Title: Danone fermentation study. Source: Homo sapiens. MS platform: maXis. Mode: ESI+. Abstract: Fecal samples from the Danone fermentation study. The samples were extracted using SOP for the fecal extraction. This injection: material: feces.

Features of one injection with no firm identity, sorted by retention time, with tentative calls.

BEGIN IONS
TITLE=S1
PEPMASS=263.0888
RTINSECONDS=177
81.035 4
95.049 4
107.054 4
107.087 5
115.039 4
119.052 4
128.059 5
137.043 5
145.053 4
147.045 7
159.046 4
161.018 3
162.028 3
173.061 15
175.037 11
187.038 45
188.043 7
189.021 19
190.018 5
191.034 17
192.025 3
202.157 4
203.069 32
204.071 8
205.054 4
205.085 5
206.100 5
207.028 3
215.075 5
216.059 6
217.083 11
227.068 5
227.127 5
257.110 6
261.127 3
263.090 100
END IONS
Ion formula probably C12H16NaO5+.

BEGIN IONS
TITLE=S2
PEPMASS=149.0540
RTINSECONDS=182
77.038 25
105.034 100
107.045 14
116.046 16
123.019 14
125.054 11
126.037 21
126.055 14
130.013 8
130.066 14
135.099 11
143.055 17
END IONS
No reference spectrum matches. No formula scored well.

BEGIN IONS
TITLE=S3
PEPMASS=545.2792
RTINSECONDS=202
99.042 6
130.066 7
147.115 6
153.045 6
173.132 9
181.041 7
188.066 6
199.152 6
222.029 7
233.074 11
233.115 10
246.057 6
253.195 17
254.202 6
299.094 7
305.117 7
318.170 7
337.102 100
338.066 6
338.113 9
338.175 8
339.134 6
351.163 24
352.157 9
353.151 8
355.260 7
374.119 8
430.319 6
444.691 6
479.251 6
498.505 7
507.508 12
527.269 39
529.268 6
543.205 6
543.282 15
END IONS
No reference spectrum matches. No formula scored well. Mass differences fit H2O to 527.269. Fragments with one fitting formula: 173.132 C13H17+.

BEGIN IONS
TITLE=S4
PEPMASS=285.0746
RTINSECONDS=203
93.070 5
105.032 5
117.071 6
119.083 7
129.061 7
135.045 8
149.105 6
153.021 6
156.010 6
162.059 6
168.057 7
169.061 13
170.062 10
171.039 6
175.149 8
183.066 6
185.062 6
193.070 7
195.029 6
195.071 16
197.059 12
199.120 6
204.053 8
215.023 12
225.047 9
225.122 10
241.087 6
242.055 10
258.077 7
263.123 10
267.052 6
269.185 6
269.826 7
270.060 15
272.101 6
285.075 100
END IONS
Ion formula C16H13O5+; adduct and structure open. This scan alone may not settle the call.

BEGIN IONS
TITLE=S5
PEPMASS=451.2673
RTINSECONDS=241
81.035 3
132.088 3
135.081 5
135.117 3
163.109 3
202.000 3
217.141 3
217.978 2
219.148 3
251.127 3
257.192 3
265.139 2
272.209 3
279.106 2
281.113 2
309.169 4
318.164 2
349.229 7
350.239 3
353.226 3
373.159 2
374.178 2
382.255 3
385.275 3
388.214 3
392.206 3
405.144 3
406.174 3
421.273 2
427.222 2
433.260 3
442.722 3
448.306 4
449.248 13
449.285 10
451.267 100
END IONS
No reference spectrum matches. No formula scored well. Fragments with one fitting formula: 135.117 C10H15+, 135.081 C9H11O+.

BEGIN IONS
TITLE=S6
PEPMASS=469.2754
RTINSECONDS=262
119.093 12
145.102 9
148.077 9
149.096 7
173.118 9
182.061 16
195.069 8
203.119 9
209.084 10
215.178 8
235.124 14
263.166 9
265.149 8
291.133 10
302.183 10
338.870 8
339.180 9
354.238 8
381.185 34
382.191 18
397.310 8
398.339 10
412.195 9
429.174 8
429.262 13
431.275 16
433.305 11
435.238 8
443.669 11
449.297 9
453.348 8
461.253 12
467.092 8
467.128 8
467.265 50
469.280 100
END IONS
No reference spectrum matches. No formula scored well. Fragments with one fitting formula: 149.096 C10H13O+.

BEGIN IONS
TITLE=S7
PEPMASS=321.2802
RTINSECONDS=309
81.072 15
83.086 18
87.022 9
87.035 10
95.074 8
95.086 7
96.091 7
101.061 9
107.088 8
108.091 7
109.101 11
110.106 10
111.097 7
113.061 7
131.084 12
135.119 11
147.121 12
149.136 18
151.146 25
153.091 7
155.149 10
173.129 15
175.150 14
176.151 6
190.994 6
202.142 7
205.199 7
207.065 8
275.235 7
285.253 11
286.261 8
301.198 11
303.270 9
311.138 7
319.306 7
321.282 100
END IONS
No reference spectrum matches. No formula scored well. Mass differences fit H2O to 303.270. Fragments with one fitting formula: 109.101 C8H13+.

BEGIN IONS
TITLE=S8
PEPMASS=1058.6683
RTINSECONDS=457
87.045 1
226.950 2
320.229 1 C13H30N5O4+
344.836 1
365.241 1
385.219 1
391.267 3
463.248 2
481.262 4
559.370 1
572.412 1
594.279 1
594.336 4
619.298 1 C30H43N4O10+
671.460 3
672.468 1
707.448 3
708.434 2
742.189 1
742.506 4
744.511 1
791.276 1
814.491 2
815.494 5
816.526 1
832.513 4 C40H71N7NaO10+
833.514 2
945.579 7
946.599 5
995.602 1
1014.693 1
1030.686 1
1037.691 2
1040.654 2
1056.601 1
1058.671 100 C53H93N7NaO13+ precursor
END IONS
Ion formula probably C53H93N7NaO13+.
Possible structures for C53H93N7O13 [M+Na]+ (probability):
Surfactin C, CC(C)CCCCCCCCCC1CC(O)=NC(CCC(=O)O)C(O)=NC(CC(C)C)C(O)=NC(CC(C)C)C(O)=NC(C(C)C)C(O)=NC(CC(=O)O)C(O)=NC(CC(C)C)C(O)=NC(CC(C)C)C(=O)O1 18%
none of these 82%
